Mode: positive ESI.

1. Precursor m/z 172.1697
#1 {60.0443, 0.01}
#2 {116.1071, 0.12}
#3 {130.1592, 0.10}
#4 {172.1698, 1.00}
Likely N,N-Dibutylacetamide, CCCCN(CCCC)C(C)=O (C10H21NO, [M+H]+). Confidence 0.71. Elutes at 13.1 min.
Fragment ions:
  172.1698 C10H22NO+ (precursor)
  130.1592 C8H20N+
  116.1071 C6H14NO+ (piece *N(CCCC)C(C)=O)
  60.0443 C2H6NO+
Structure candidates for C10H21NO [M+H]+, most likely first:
  0.71 N,N-Dibutylacetamide, CCCCN(CCCC)C(C)=O
  0.29 other

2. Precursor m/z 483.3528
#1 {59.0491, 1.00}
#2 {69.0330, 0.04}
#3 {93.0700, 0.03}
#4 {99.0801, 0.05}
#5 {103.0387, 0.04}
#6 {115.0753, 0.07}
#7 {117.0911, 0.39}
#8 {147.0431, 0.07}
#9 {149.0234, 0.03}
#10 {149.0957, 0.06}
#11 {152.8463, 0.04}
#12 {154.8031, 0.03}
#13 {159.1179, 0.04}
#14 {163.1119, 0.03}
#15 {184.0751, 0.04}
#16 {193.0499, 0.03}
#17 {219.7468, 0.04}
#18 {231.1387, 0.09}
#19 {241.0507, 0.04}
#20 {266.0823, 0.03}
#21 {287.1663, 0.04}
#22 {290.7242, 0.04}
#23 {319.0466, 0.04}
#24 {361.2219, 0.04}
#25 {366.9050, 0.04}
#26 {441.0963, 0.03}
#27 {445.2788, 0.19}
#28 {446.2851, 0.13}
Likely PPG (8), CC(O)COC(C)COC(C)COC(C)COC(C)COC(C)COC(C)COC(C)CO (C24H50O9, [M+H]+). Class: Organooxygen compounds. A better scan would help confirm this. Confidence 0.75. Elutes at 13.0 min.
Fragment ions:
  231.1387 C15H19O2+
  149.0957 C10H13O+
  147.0431 C9H7O2+
  117.0911 C6H13O2+
  115.0753 C6H11O2+
  103.0387 C4H7O3+
  99.0801 C6H11O+
  59.0491 C3H7O+
Structure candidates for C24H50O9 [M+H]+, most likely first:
  0.75 PPG (8), CC(O)COC(C)COC(C)COC(C)COC(C)COC(C)COC(C)COC(C)CO
  0.03 CC(O)COC(C)COC(C)COC(C)COCC(C)OCC(C)OCC(C)OCC(C)O
  0.22 other

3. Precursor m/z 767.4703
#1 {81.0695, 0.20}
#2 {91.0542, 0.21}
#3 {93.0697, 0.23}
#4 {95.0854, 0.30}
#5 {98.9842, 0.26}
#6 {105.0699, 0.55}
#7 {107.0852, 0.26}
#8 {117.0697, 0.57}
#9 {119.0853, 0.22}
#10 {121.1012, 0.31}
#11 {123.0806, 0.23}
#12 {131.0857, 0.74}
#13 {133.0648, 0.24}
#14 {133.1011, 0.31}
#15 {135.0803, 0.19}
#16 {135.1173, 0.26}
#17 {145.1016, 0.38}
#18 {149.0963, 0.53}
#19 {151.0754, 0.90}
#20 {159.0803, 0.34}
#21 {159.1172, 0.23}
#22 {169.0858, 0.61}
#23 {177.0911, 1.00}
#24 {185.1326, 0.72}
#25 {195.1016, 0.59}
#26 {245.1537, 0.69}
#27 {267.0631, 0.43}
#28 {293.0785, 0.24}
Small ions: 159.1172 C12H15+, 151.0754 C9H11O2+, 149.0963 C10H13O+, 145.1016 C11H13+, 135.1173 C10H15+, 135.0803 C9H11O+, 133.1011 C10H13+, 131.0857 C10H11+, 123.0806 C8H11O+, 121.1012 C9H13+, 119.0853 C9H11+, 117.0697 C9H9+, 107.0852 C8H11+, 105.0699 C8H9+, 95.0854 C7H11+, 93.0697 C7H9+, 91.0542 C7H7+, 81.0695 C6H9+. Elutes at 13.2 min.

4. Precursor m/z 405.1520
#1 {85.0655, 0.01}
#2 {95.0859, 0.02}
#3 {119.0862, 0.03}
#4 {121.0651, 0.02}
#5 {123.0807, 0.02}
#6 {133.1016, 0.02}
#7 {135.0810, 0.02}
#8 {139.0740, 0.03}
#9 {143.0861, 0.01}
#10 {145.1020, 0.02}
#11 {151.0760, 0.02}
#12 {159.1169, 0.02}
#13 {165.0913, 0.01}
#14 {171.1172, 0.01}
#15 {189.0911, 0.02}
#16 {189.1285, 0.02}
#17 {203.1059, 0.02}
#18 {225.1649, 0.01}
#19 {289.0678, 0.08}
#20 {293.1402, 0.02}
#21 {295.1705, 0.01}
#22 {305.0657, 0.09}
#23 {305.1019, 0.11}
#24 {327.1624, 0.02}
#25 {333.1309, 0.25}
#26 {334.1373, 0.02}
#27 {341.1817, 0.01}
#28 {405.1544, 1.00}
Small ions: 171.1172 C13H15+, 165.0913 C10H13O2+, 159.1169 C12H15+, 133.1016 C10H13+, 123.0807 C8H11O+, 121.0651 C8H9O+, 95.0859 C7H11+. Elutes at 13.1 min.

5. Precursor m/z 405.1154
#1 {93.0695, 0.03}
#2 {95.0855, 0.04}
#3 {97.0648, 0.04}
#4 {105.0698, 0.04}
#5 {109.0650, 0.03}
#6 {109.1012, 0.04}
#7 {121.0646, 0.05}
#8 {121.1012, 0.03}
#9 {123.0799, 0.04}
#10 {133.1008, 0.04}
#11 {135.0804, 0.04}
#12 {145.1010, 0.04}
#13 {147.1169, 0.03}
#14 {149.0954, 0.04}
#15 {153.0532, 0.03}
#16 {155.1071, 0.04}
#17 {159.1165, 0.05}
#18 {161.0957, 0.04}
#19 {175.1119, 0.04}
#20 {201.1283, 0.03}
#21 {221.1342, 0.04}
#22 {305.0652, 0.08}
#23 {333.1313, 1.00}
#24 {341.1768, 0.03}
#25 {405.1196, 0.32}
Best ion formula, uncertain: C18H22NaO9+. A better scan would help confirm this. Confidence 0.81. Elutes at 13.3 min.
Fragment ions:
  405.1196 C18H22NaO9+ (precursor)
  333.1313 C16H22NaO6+
  305.0652 C15H13O7+
  159.1165 C12H15+
  123.0799 C8H11O+
  121.0646 C8H9O+
  109.1012 C8H13+
  97.0648 C6H9O+

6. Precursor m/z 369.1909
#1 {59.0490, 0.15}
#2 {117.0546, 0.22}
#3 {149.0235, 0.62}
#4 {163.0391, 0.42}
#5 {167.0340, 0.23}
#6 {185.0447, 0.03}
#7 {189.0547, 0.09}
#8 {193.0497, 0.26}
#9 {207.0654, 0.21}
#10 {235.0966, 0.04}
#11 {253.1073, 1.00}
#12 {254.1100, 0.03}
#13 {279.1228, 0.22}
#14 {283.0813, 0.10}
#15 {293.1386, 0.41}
Ion C19H29O7+, likely [M+H]+ of C19H28O7; structure open. Confidence 0.77. Elutes at 13.2 min.
Fragment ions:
  293.1386 C16H21O5+
  283.0813 C13H15O7+
  279.1228 C15H19O5+
  253.1073 C13H17O5+
  207.0654 C11H11O4+
  193.0497 C10H9O4+
  189.0547 C11H9O3+
  167.0340 C8H7O4+
  163.0391 C9H7O3+
  149.0235 C8H5O3+
  117.0546 C5H9O3+
  59.0490 C3H7O+

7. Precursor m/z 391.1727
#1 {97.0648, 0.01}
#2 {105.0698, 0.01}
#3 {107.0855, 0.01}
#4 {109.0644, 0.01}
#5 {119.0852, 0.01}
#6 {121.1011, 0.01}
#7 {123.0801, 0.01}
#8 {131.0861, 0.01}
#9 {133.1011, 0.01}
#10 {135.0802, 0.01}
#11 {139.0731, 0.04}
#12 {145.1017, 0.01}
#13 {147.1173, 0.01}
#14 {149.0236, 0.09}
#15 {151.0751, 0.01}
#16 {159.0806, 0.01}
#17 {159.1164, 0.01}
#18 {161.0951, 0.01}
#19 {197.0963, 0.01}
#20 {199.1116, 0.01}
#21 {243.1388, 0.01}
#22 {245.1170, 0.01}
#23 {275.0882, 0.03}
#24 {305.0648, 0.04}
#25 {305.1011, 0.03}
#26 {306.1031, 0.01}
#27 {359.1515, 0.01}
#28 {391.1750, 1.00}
Small ions: 159.1164 C12H15+, 147.1173 C11H15+, 135.0802 C9H11O+, 133.1011 C10H13+, 131.0861 C10H11+, 123.0801 C8H11O+, 121.1011 C9H13+, 119.0852 C9H11+, 109.0644 C7H9O+, 107.0855 C8H11+, 105.0698 C8H9+, 97.0648 C6H9O+. Elutes at 13.2 min.

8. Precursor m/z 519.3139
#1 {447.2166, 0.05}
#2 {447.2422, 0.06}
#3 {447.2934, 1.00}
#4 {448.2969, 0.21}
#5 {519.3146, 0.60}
Ion C24H48NaO10+, likely [M+Na]+ of C24H48O10; structure open. Confidence 0.84. Elutes at 13.2 min.
Structure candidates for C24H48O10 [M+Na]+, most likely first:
  0.22 CC(O)COC(C)COC(C)COC(C)COC(C)COC(C)COC(C)COCCC(=O)O
  0.04 CC(O)COC(C)COC(C)COC(C)COC(C)COC(C)COC(C)COC(C)C(=O)O (in silico)
  0.03 CCCCCCCOCCOCCOCCOCCOCCOCCOCCOCCC(=O)O
  0.03 CC(CO)OCC(C)OCC(C)OCC(C)OCC(C)OCC(C)OCC(C)OCCC(=O)O (in silico)
  0.68 other

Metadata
Source given for the study: environmental samples
Instrument: Q Exactive
Preparation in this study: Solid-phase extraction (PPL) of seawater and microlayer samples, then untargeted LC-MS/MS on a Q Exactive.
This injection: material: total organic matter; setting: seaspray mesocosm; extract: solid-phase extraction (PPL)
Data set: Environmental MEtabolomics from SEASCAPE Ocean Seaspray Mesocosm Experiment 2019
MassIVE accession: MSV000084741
